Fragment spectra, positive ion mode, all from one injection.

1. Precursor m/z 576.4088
89.0589 73 C4H9O2+
121.0638 42 C8H9O+
133.0852 80 C6H13O3+
158.0802 100 C7H12NO3+
159.0837 44
165.0890 42 C10H13O2+
218.1007 93 C9H16NO5+
219.1042 58
220.1059 45
277.2145 93 C18H29O2+
Result: Ion formula probably C30H58NO9+. It comes off at 9.5 min.

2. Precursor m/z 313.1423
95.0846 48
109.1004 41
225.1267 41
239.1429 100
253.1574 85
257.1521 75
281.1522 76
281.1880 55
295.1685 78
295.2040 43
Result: Ion formula probably C19H21O4+. It comes off at 9.7 min.

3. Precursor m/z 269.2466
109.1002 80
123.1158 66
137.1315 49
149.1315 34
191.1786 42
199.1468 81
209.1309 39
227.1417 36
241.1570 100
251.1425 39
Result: The ion is C17H33O2+. This scan alone may not settle the call. It comes off at 9.7 min.

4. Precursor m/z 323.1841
57.0701 5 C4H9+
207.1006 6 C12H15O3+
239.1263 83 C13H19O4+ (loss of C5H8O)
267.1180 4
288.0002 4
291.1957 4
323.1826 100 C18H27O5+ (precursor)
Result: Ion formula probably C18H27O5+. It comes off at 9.7 min.
Structure candidates for C18H26O5 [M+H]+, most likely first: 0.06 C=C1CC2(COC(=O)C(C)(C)C)CC1C(=O)CC2CC(=O)OC; 0.04 COC(=O)CCCC=CCC1=CC(OC2CCCCO2)CC1=O; 0.90 other

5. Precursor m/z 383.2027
267.1188 7 C12H20NaO5+
268.1221 1
281.1342 4 C13H22NaO5+
327.1395 15 C14H24NaO7+ (loss of C4H8)
328.1429 2
383.2016 100 C18H32NaO7+ (precursor)
Result: Likely Tributyl citrate, CCCCOC(=O)CC(O)(CC(=O)OCCCC)C(=O)OCCCC (C18H32O7, [M+Na]+). Class: Carboxylic acids and derivatives. It comes off at 9.7 min.
Structure candidates for C18H32O7 [M+Na]+, most likely first: 0.86 Tributyl citrate, CCCCOC(=O)CC(O)(CC(=O)OCCCC)C(=O)OCCCC; 0.06 tris(2-methylpropyl) 2-hydroxypropane-1,2,3-tricarboxylate, CC(C)COC(=O)CC(O)(CC(=O)OCC(C)C)C(=O)OCC(C)C; 0.08 other

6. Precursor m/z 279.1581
149.0222 100 C8H5O3+
247.1674 5
Result: Ion C16H23O4+, likely [M+H]+ of C16H22O4; structure open. Class: Benzene and substituted derivatives. It comes off at 9.7 min.
Structure candidates for C16H22O4 [M+H]+, most likely first: 0.30 Dibutyl phthalate, CCCCOC(=O)c1ccccc1C(=O)OCCCC; 0.17 Diisobutyl phthalate, CC(C)COC(=O)c1ccccc1C(=O)OCC(C)C; 0.53 other

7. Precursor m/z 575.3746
71.0851 5 C5H11+
81.0692 3 C6H9+
85.1004 3 C6H13+
89.0590 9 C4H9O2+
95.0849 3 C7H11+
124.9990 16
133.0849 7 C6H13O3+
169.0251 9
213.0514 3
575.3704 100 C28H56NaO10+ (precursor)
Result: Tentatively CCCCCCCCCCCC(=O)OCCOCCOCCOCCOCCOCCOCCOCCO or a related isomer (C28H56O10, [M+Na]+). Class: Fatty Acyls. This ion alone may not settle the call. It comes off at 9.8 min.

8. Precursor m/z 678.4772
71.0847 20 C5H11+
85.1005 18 C6H13+
87.0437 17 C4H7O2+
89.0589 98 C4H9O2+
121.0645 17 C8H9O+
133.0849 100 C6H13O3+
165.0901 19 C10H13O2+
177.1110 19 C8H17O4+
247.2041 71 C17H27O+
291.2301 90 C19H31O2+
Result: Tentatively CCCCCCCCCc1ccc(OCCOCCOCCOCCOCCOCCOCCOCCOCCOCCO)cc1 or a related isomer (C35H64O11, [M+NH4]+). It comes off at 9.8 min.
Structure candidates for C35H64O11 [M+NH4]+, most likely first: 0.17 CCCCCCCCCc1ccc(OCCOCCOCCOCCOCCOCCOCCOCCOCCOCCO)cc1; 0.14 CCCCCCC(C)(C)c1ccc(OCCOCCOCCOCCOCCOCCOCCOCCOCCOCCO)cc1; 0.06 CC(C)CC(C)CC(C)c1ccc(OCCOCCOCCOCCOCCOCCOCCOCCOCCOCCO)cc1; 0.63 other

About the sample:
Source given for the study: environmental samples
Instrument: LTQ Orbitrap Elite
Material: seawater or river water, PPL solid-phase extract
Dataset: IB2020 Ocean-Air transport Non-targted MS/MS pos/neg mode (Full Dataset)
